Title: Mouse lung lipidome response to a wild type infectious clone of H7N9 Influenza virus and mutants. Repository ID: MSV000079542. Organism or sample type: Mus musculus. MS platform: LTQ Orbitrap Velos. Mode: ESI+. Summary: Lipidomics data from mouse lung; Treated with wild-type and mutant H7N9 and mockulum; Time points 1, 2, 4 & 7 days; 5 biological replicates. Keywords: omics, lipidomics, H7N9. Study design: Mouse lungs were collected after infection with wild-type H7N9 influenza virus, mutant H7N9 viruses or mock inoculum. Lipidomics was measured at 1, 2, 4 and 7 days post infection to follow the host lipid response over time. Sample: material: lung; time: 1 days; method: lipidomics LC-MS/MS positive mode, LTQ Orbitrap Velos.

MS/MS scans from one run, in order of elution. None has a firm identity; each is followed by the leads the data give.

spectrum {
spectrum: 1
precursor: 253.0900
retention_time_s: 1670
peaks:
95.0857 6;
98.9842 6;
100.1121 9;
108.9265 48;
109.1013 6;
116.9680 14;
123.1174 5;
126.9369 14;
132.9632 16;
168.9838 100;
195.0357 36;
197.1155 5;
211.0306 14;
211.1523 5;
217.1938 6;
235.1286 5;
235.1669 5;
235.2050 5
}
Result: Small ions: 109.1013 C8H13+, 95.0857 C7H11+. No formula scored well. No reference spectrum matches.

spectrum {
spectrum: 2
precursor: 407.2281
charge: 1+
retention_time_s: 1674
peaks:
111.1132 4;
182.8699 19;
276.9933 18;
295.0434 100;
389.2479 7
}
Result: Composition C20H39O4S2+; not identified further. A better scan would help confirm this. Some main peaks are unassigned, so the spectrum may be mixed.

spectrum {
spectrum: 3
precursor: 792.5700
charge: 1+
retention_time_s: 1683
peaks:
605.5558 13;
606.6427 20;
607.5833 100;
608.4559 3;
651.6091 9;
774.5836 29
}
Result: C42H83NO10P+; most likely C42H82NO10P as [M+H]+. No structure assigned. A better scan would help confirm this.
